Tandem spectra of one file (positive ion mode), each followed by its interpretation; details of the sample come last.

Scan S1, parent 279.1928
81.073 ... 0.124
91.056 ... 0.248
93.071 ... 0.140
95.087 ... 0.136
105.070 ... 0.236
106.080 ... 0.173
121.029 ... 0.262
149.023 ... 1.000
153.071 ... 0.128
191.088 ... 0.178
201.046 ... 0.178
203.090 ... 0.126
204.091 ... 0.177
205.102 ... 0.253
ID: Small ions: 95.087 C7H11+. No confident formula. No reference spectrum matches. It comes off at 7.5 min.

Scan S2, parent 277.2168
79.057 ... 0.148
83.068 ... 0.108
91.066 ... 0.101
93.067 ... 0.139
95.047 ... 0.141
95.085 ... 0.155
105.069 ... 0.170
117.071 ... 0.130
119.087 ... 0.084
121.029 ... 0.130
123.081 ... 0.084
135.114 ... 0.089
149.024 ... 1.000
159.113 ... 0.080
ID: Best ion formula, uncertain: C18H29O2+. Much of the strong signal is not assigned to this ion. It comes off at 7.7 min.

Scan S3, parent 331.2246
95.087 ... 0.461 <C7H11+>
96.087 ... 0.248
105.071 ... 0.481 <C8H9+>
109.101 ... 0.653 <C8H13+>
121.101 ... 0.473 <C9H13+>
123.118 ... 0.264 <C9H15+>
133.101 ... 0.248 <C10H13+>
134.105 ... 0.258
147.116 ... 0.467
161.132 ... 0.217
245.225 ... 0.306
246.224 ... 0.300
263.236 ... 0.382
331.223 ... 1.000 <C19H32NaO3+ (precursor)>
ID: Best ion formula, uncertain: C19H32NaO3+. This ion alone may not settle the call. It comes off at 7.7 min.

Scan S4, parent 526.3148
98.983 ... 0.160 <H4O4P+>
104.107 ... 0.186 <C5H14NO+>
106.048 ... 0.073
123.114 ... 0.119
139.118 ... 0.087
155.013 ... 0.382
173.019 ... 0.113
184.075 ... 0.638
185.078 ... 0.146
267.276 ... 0.102
341.305 ... 1.000 <C21H41O3+>
342.309 ... 0.245
354.304 ... 0.133 <C21H40NO3+>
524.374 ... 0.117
ID: A weak lead: LPS 18:0, C24H48NO9P, [M+H]+. It comes off at 7.2 min.

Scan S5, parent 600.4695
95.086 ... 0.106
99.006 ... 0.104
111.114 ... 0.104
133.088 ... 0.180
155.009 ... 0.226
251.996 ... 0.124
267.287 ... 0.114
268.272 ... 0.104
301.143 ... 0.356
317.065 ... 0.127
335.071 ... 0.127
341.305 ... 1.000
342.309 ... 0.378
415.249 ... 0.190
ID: Composition C30H66NO10+; not identified further. A better scan would help confirm this. Much of the strong signal is not assigned to this ion. It comes off at 7.2 min.

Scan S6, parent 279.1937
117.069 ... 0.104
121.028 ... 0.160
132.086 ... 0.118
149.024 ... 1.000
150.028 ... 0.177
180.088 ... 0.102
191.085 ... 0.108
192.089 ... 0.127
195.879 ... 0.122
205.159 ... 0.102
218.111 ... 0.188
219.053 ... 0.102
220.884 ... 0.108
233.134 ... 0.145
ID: Best ion formula, uncertain: C20H24N+. The selected precursor is its M+1 isotope peak. It comes off at 7.5 min.

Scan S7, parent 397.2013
83.051 ... 0.103 <C5H7O+>
84.921 ... 0.088
107.087 ... 0.174 <C8H11+>
110.096 ... 0.095
110.919 ... 0.107
111.045 ... 0.096 <C6H7O2+>
117.068 ... 0.108
119.085 ... 1.000 <C9H11+>
133.065 ... 0.085 <C9H9O+>
135.079 ... 0.184
237.895 ... 0.089
263.126 ... 0.207 <C15H19O4+>
313.168 ... 0.089
334.161 ... 0.105
ID: Best ion formula, uncertain: C24H29O5+. It comes off at 7.1 min.

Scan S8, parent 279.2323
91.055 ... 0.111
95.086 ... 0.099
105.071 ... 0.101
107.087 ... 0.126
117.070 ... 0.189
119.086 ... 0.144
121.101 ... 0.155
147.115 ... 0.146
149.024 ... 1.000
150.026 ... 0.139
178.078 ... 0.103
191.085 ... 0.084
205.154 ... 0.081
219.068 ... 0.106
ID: Best ion formula, uncertain: C18H31O2+. Much of the strong signal is not assigned to this ion. It comes off at 7.9 min.

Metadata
Organism: Homo sapiens
Mass spectrometer: maXis
Sample: material: breast milk; method: RPLC positive mode, maXis impact HD
Dataset: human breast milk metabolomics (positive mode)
